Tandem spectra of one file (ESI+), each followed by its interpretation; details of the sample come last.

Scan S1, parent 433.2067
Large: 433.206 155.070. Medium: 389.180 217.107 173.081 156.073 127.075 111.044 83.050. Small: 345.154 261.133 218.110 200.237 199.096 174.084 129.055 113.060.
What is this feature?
Tentatively 1,4,7,14,17,20-hexaoxacyclohexacosane-8,13,21,26-tetrone, O=C1CCCCC(=O)OCCOCCOC(=O)CCCCC(=O)OCCOCCO1 (C20H32O10, [M+H]+). Confidence 0.67. Observed at 654 s.
Candidates for C20H32O10 [M+H]+, with the chance of each: 1,4,7,14,17,20-hexaoxacyclohexacosane-8,13,21,26-tetrone, O=C1CCCCC(=O)OCCOCCOC(=O)CCCCC(=O)OCCOCCO1 (67%); something else (33%)
Fragment ions: 83.050 C5H7O+; 111.044 C6H7O2+; 127.075 C7H11O2+; 129.055 C6H9O3+; 173.081 C8H13O4+; 217.107 C10H17O5+; 389.180 C18H29O9+ (C2H4O lost); 433.206 C20H33O10+ (precursor)

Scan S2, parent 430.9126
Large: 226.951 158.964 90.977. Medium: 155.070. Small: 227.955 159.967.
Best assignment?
Reads as inorganic or metal-containing ion. Confidence 0.80. Observed at 649 s.

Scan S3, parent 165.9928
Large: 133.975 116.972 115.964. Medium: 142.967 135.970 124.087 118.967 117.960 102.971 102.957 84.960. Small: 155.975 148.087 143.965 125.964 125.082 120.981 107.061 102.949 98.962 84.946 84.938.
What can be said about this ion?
Reads as inorganic or metal-containing ion. Confidence 0.80. Observed at 655 s.

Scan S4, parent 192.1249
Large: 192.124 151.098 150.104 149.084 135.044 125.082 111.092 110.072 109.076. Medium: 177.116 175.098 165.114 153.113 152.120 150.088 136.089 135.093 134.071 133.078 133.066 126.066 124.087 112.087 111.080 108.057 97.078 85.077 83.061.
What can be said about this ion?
Ion formula C9H14N5+; adduct and structure open. Observed at 650 s.

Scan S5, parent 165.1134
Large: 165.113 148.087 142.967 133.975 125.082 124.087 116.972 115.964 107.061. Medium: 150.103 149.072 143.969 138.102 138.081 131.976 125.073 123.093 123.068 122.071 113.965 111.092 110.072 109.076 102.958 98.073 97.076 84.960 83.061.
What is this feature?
Best ion formula, uncertain: C8H13N4+. Observed at 652 s.

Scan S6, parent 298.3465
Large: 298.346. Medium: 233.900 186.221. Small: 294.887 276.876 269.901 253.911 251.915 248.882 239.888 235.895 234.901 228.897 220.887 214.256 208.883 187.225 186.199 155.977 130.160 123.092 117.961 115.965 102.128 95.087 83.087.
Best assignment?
Best ion formula, uncertain: C20H44N+. Confidence 0.84. Observed at 655 s.
Fragment ions: 102.128 C6H16N+; 186.221 C12H28N+; 298.346 C20H44N+ (precursor)

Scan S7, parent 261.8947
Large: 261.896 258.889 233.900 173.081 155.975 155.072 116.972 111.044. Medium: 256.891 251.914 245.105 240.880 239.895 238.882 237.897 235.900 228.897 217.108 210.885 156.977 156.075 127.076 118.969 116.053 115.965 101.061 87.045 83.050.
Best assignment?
Reads as inorganic or metal-containing ion. Confidence 0.80. Observed at 655 s.

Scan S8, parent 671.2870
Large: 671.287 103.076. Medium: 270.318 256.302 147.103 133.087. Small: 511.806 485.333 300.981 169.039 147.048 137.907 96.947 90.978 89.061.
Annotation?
Best ion formula, uncertain: C30H48NaO15+. Another ion of the same compound would help confirm this. Confidence 0.61. Observed at 653 s.
Fragment ions: 89.061 C4H9O2+; 103.076 C5H11O2+; 133.087 C6H13O3+; 300.981 C8H6NaO11+; 671.287 C30H48NaO15+ (precursor)

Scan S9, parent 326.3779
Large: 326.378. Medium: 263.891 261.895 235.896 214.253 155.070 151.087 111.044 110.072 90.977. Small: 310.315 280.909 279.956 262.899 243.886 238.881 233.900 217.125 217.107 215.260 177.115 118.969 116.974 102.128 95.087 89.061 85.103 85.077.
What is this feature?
Best ion formula, uncertain: C22H48N+. The call may need more than this one scan. Observed at 652 s.

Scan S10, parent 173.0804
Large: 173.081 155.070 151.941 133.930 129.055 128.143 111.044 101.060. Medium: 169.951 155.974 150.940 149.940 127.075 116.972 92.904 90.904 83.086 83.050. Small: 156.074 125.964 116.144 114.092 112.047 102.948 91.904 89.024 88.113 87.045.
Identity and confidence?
Ion formula C8H13O4+; adduct and structure open. This scan alone may not settle the call. Observed at 656 s.

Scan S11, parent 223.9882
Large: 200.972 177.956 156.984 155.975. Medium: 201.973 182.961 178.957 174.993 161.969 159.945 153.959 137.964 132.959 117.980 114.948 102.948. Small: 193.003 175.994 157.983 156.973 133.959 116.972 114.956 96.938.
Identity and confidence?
Reads as inorganic or metal-containing ion. Confidence 0.80. Observed at 653 s.

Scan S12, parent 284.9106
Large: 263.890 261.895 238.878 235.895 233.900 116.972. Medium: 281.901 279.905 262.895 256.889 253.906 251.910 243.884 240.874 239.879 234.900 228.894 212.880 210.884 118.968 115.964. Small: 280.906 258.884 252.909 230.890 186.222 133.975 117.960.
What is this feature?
Reads as inorganic or metal-containing ion. Confidence 0.80. Observed at 656 s.

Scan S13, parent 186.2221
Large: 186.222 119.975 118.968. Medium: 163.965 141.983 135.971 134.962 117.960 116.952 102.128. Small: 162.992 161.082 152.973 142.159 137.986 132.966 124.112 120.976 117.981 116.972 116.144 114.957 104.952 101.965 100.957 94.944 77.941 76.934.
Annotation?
Ion formula C12H28N+; adduct and structure open. May be an in-source fragment. Much of the strong signal is not assigned to this ion. Observed at 650 s.

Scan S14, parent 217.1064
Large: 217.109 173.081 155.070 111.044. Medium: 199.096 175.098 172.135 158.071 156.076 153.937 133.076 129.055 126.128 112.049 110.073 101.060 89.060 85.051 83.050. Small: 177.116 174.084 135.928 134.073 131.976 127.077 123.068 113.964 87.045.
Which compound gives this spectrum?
Tentatively Lactone G (AA-DEG), O=C1CCCCC(=O)OCCOCCO1 (C10H16O5, [M+H]+). Confidence 0.61. Observed at 653 s.
Candidates for C10H16O5 [M+H]+, with the chance of each: Lactone G (AA-DEG), O=C1CCCCC(=O)OCCOCCO1 (61%); something else (39%)
Fragment ions: 83.050 C5H7O+; 89.060 C4H9O2+; 101.060 C5H9O2+; 111.044 C6H7O2+; 129.055 C6H9O3+ (C4H8O2 lost); 173.081 C8H13O4+ (C2H4O lost); 175.098 C8H15O4+ (C2H2O lost); 199.096 C10H15O4+ (H2O lost); 217.109 C10H17O5+ (precursor)

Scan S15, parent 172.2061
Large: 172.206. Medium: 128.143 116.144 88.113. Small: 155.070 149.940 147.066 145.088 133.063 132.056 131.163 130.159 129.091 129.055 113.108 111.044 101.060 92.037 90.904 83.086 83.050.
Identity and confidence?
Ion C11H26N+, likely [M+H]+ of C11H25N; structure open. Likely class: Organonitrogen compounds. Confidence 0.84. Observed at 650 s.
Fragment ions: 83.086 C6H11+ (C5H15N lost); 88.113 C5H14N+ (C6H12 lost); 116.144 C7H18N+ (C4H8 lost); 128.143 C8H18N+ (C3H8 lost); 130.159 C8H20N+ (C3H6 lost); 172.206 C11H26N+ (precursor)

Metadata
Organism: Homo sapiens
Mass spectrometer: Q Exactive
Preparation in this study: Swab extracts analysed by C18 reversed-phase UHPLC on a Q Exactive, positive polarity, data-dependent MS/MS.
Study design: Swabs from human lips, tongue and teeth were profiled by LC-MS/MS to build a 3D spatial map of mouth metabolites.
Material: mouth swab
Method: C18 RP-UHPLC, Q Exactive, positive mode
Title: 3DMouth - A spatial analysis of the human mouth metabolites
